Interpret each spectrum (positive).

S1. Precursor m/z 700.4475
57.071 (47, C4H9+), 61.029 (20, C2H5O2+), 71.086 (41, C5H11+), 81.071 (23, C6H9+), 85.029 (21, C4H5O2+), 85.102 (21, C6H13+), 95.086 (31, C7H11+), 267.268 (25, C18H35O+), 341.305 (100, C21H41O3+), 359.316 (25, C21H43O4+)
ID: Ion formula probably C33H66NO14+. CE 27.5.

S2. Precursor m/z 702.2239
123.044 (72, C7H7O2+), 223.075 (26, C15H11O2+), 251.070 (42, C16H11O3+), 263.070 (24, C17H11O3+), 269.081 (48, C16H13O4+), 279.065 (59, C17H11O4+), 281.080 (25, C17H13O4+), 297.075 (37, C17H13O5+), 325.070 (29), 343.081 (100, C18H15O7+)
ID: Ion formula probably C30H40NO18+. Estimated probability 0.90. CE 27.5.

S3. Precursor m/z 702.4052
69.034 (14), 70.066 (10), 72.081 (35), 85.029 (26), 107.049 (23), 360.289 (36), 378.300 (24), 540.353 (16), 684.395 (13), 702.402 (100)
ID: Losses from the precursor: H2O to 684.395, C6H10O5 to 540.353, C12H20O10 to 378.300. Low-mass fragments fit 107.049 C7H7O+, 85.029 C4H5O2+. CE 27.5.

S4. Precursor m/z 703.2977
237.139 (13, C16H17N2+), 509.257 (9), 601.267 (12, C33H37N4O7+), 611.251 (19, C34H35N4O7+), 629.261 (26, C34H37N4O8+), 643.275 (40), 661.290 (9), 671.271 (100, C36H39N4O9+), 672.274 (20), 703.288 (20)
ID: Ion formula probably C37H43N4O10+. Estimated probability 0.61. CE 27.5.

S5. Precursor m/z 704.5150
57.071 (25, C4H9+), 71.086 (23, C5H11+), 73.066 (10, C4H9O+), 85.102 (24, C6H13+), 87.045 (12, C4H7O2+), 89.060 (100, C4H9O2+), 117.091 (9, C6H13O2+), 133.086 (49, C6H13O3+), 177.112 (18, C8H17O4+), 229.216 (8, C14H29O2+)
ID: [M+NH4]+ of C34H70O13; a weak lead is CCCCCCCCCCOCCOCCOCCOCCOCCOCCOCCOCCOCCOCCOCCOCCO or something close to it. Likely class: Organooxygen compounds. Estimated probability 0.58. CE 27.5.
Structure candidates for C34H70O13 [M+NH4]+, most likely first: CCCCCCCCCCOCCOCCOCCOCCOCCOCCOCCOCCOCCOCCOCCOCCO: 0.58 | something else: 0.42

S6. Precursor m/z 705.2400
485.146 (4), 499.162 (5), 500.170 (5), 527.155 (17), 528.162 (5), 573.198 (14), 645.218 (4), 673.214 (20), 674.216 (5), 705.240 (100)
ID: Losses from the precursor: CH4O to 673.214, C5H8O4 to 573.198. CE 27.5.

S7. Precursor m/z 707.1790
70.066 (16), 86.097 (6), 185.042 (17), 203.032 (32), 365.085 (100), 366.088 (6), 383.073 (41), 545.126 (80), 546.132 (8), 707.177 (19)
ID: Losses from the precursor: C6H10O5 to 545.126, C12H20O10 to 383.073. Low-mass fragments fit 86.097 C5H12N+. CE 27.5.

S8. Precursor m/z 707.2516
70.066 (2), 91.914 (1), 365.121 (100, C16H22NaO8+), 366.123 (5), 510.602 (2)
ID: Ion formula probably C32H44NaO16+. Estimated probability 0.71. CE 27.5.

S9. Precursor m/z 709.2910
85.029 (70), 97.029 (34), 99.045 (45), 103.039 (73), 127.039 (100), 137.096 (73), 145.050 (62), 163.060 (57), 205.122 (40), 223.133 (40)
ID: Low-mass fragments fit 145.050 C6H9O4+, 137.096 C9H13O+, 127.039 C6H7O3+, 103.039 C4H7O3+, 99.045 C5H7O2+, 97.029 C5H5O2+, 85.029 C4H5O2+. CE 27.5.

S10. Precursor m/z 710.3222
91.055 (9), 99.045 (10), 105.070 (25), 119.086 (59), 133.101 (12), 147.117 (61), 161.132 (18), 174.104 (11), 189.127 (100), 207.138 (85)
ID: Low-mass fragments fit 161.132 C12H17+, 147.117 C11H15+, 133.101 C10H13+, 119.086 C9H11+, 105.070 C8H9+, 99.045 C5H7O2+, 91.055 C7H7+. Candidate ion formulas, none certain: C31H52NO17+ (95% of fragment height). CE 27.5.

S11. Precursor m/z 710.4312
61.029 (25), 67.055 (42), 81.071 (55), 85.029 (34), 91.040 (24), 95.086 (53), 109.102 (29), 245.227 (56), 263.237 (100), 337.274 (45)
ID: Low-mass fragments fit 109.102 C8H13+, 95.086 C7H11+, 91.040 C3H7O3+. CE 27.5.

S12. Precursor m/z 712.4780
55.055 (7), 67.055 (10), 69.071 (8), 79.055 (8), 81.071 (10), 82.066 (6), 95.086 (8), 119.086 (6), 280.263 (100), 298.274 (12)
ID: Low-mass fragments fit 119.086 C9H11+, 95.086 C7H11+, 82.066 C5H8N+, 79.055 C6H7+. Candidate ion formulas, none certain: C42H66NO8+ (68% of fragment height). CE 27.5.

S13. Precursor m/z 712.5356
67.055 (48, C5H7+), 79.055 (30, C6H7+), 81.071 (38, C6H9+), 91.055 (29, C7H7+), 93.070 (31, C7H9+), 94.066 (22, C6H8N+), 95.086 (34, C7H11+), 260.237 (100, C18H30N+), 532.472 (23), 597.488 (56, C39H65O4+)
ID: Tentatively the lipid HexCer 34:3;O3 (C40H73NO9, [M+H]+). Estimated probability 0.79. CE 27.5.

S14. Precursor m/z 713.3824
70.066 (100, C4H8N+), 72.082 (17, C4H10N+), 167.082 (9, C8H11N2O2+), 169.134 (6, C9H17N2O+), 184.108 (5, C8H14N3O2+), 186.124 (6, C8H16N3O2+), 212.103 (26, C9H14N3O3+), 311.171 (7), 416.214 (16), 713.382 (34, C31H53N8O11+ (precursor))
ID: Ion formula probably C31H53N8O11+. Estimated probability 0.62. CE 27.5.

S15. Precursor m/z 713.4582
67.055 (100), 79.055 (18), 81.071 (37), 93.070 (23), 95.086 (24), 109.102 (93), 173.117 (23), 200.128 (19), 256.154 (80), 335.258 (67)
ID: Low-mass fragments fit 173.117 C9H17O3+, 109.102 C8H13+, 95.086 C7H11+, 93.070 C7H9+, 81.071 C6H9+, 79.055 C6H7+. CE 27.5.

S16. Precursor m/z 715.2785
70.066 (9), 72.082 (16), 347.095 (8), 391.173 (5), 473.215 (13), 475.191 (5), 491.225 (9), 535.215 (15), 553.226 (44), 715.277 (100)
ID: Losses from the precursor: C6H10O5 to 553.226, C6H12O6 to 535.215, C12H20O10 to 391.173. CE 27.5.

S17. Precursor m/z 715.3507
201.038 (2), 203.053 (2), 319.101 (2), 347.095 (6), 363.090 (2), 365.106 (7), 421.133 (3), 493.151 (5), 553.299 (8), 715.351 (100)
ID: Losses from the precursor: C6H10O5 to 553.299. CE 27.5.

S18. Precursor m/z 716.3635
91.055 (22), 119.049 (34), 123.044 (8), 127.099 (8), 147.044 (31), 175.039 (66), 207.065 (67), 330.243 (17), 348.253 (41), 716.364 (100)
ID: Low-mass fragments fit 123.044 C7H7O2+, 91.055 C7H7+. CE 27.5.

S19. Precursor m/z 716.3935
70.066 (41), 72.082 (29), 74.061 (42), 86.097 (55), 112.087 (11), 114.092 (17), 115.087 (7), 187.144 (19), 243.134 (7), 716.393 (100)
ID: Low-mass fragments fit 115.087 C5H11N2O+, 114.092 C6H12NO+, 112.087 C5H10N3+, 86.097 C5H12N+. CE 27.5.

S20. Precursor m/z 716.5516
57.071 (32, C4H9+), 69.071 (6, C5H9+), 71.086 (30, C5H11+), 73.066 (9, C4H9O+), 85.102 (17, C6H13+), 87.045 (10, C4H7O2+), 89.060 (100, C4H9O2+), 117.091 (8, C6H13O2+), 133.086 (50, C6H13O3+), 177.112 (21, C8H17O4+)
ID: [M+NH4]+ of C36H74O12; a weak lead is CCCCCCCCCCCCCCOCCOCCOCCOCCOCCOCCOCCOCCOCCOCCOCCO or something close to it. Likely class: Organooxygen compounds. Estimated probability 0.56. CE 27.5.
Structure candidates for C36H74O12 [M+NH4]+, most likely first: CCCCCCCCCCCCCCOCCOCCOCCOCCOCCOCCOCCOCCOCCOCCOCCO: 0.56 | something else: 0.44

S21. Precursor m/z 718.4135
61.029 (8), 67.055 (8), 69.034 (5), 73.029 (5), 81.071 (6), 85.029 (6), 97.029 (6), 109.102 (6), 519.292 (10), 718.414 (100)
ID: Low-mass fragments fit 109.102 C8H13+, 97.029 C5H5O2+. CE 27.5.

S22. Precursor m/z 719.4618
67.055 (40, C5H7+), 79.055 (16, C6H7+), 81.071 (43, C6H9+), 93.071 (14, C7H9+), 95.086 (29, C7H11+), 120.966 (30), 599.506 (37), 621.485 (100, C39H66NaO4+), 622.488 (13), 719.456 (16, C39H69NaO8P+ (precursor))
ID: Ion formula probably C39H69NaO8P+. Estimated probability 0.67. CE 27.5.

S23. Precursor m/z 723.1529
94.929 (3), 399.048 (16, C21H12NaO7+), 490.900 (3), 516.879 (4), 534.885 (9), 535.884 (2), 552.886 (2), 561.100 (100, C27H22NaO12+), 562.104 (9), 723.153 (47, C33H32NaO17+ (precursor))
ID: Ion formula probably C33H32NaO17+. Estimated probability 0.70. CE 27.5.

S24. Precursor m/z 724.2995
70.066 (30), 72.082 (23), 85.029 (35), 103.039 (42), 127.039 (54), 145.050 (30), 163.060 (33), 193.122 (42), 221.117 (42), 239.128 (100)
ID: Low-mass fragments fit 163.060 C6H11O5+, 145.050 C6H9O4+, 127.039 C6H7O3+, 103.039 C4H7O3+, 85.029 C4H5O2+. CE 27.5.

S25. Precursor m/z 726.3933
70.066 (100, C4H8N+), 112.087 (9, C5H10N3+), 113.071 (5, C5H9N2O+), 115.087 (8, C5H11N2O+), 116.071 (8, C5H10NO2+), 120.081 (63, C8H10N+), 213.123 (18, C10H17N2O3+), 237.135 (9), 514.276 (5), 726.393 (67, C35H52N9O8+ (precursor))
ID: Ion formula probably C35H52N9O8+. Estimated probability 0.57. CE 27.5.

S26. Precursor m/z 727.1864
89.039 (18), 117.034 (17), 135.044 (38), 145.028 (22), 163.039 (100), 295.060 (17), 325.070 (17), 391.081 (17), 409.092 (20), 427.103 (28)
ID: Low-mass fragments fit 89.039 C7H5+. CE 27.5.

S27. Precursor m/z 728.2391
70.066 (18), 81.034 (4, C5H5O+), 86.097 (9), 91.055 (12, C7H7+), 119.049 (22, C8H7O+), 147.044 (21, C9H7O2+), 163.039 (7, C9H7O3+), 175.039 (38, C10H7O3+), 207.065 (100, C11H11O4+), 369.119 (10, C17H21O9+)
ID: Likely formula C32H38O18 ([M+NH4]+, ion C32H42NO18+). Estimated probability 0.83. CE 27.5.
Structure candidates for C32H38O18 [M+NH4]+, most likely first: COc1cc(C=CC(=O)OCC2OC(OCC3OC(OC(=O)C=Cc4ccc(O)c(O)c4)C(O)C(O)C3O)C(O)C(O)C2O)cc(OC)c1O: 0.21 | COc1cc(C=CC(=O)OC2C(OCC3OC(OC(=O)C=Cc4ccc(O)c(O)c4)C(O)C(O)C3O)OC(CO)C(O)C2O)cc(OC)c1O: 0.15 | something else: 0.64

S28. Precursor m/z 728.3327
85.029 (70, C4H5O2+), 95.050 (88, C6H7O+), 99.045 (61, C5H7O2+), 103.039 (75, C4H7O3+), 127.039 (100, C6H7O3+), 145.049 (56, C6H9O4+), 149.096 (36, C10H13O+), 153.091 (38, C9H13O2+), 163.060 (38, C6H11O5+), 225.149 (84, C13H21O3+)
ID: Ion formula probably C31H54NO18+. Estimated probability 0.83. CE 27.5.

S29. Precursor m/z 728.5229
55.055 (10, C4H7+), 67.055 (43, C5H7+), 69.071 (12, C5H9+), 79.055 (13, C6H7+), 81.071 (45, C6H9+), 93.071 (12, C7H9+), 95.086 (30, C7H11+), 109.102 (12, C8H13+), 599.504 (100, C39H67O4+), 600.507 (19)
ID: Likely CCCCCC=CCC=CCCCCCCCC(=O)OCC(COP(=O)(O)OC)OC(=O)CCCCCCCC=CCC=CCCCCC or a close isomer (C40H71O8P, [M+NH4]+). Estimated probability 0.72. CE 27.5.
Structure candidates for C40H71O8P [M+NH4]+, most likely first: CCCCCC=CCC=CCCCCCCCC(=O)OCC(COP(=O)(O)OC)OC(=O)CCCCCCCC=CCC=CCCCCC: 0.72 | CCC=CCC=CCC=CCCCCCCCCCC(=O)OC(COC(=O)CCCCCCCC=CCCCCCC)COP(=O)(O)OC: 0.03 | something else: 0.25

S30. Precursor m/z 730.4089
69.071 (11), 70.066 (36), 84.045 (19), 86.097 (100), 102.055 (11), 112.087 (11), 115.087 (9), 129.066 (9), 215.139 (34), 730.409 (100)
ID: Low-mass fragments fit 129.066 C5H9N2O2+, 115.087 C5H11N2O+, 112.087 C5H10N3+, 102.055 C4H8NO2+, 86.097 C5H12N+, 84.045 C4H6NO+. CE 27.5.

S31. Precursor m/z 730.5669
57.071 (31, C4H9+), 71.086 (32, C5H11+), 73.066 (9, C4H9O+), 85.102 (18, C6H13+), 87.045 (9, C4H7O2+), 89.060 (100, C4H9O2+), 117.091 (9, C6H13O2+), 133.086 (57, C6H13O3+), 177.112 (24, C8H17O4+), 184.073 (11, C9H12O4+•)
ID: Ion formula probably C37H80NO12+. Estimated probability 0.58. CE 27.5.
Structure candidates for C37H76O12 [M+NH4]+, most likely first: CCCCCCCCCCCCCCCOCCOCCOCCOCCOCCOCCOCCOCCOCCOCCOCCO: 0.50 | something else: 0.50

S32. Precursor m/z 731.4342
61.029 (4, C2H5O2+), 67.055 (6, C5H7+), 73.029 (4, C3H5O2+), 81.071 (7, C6H9+), 85.029 (6, C4H5O2+), 93.070 (5, C7H9+), 97.029 (5, C5H5O2+), 453.208 (10), 519.294 (5, C27H44NaO8+), 731.434 (100, C39H64NaO11+ (precursor))
ID: Likely formula C39H64O11 ([M+Na]+, ion C39H64NaO11+). Estimated probability 0.81. CE 27.5.

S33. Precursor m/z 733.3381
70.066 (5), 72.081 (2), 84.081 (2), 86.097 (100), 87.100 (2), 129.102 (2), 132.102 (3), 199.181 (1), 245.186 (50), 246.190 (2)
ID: Low-mass fragments fit 86.097 C5H12N+. Candidate ion formulas, none certain: C33H53N2O16+ (79% of fragment height). CE 27.5.

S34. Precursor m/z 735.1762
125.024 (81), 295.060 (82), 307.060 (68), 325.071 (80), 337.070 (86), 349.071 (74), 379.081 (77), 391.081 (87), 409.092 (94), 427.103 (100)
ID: Low-mass fragments fit 125.024 C6H5O3+. CE 27.5.
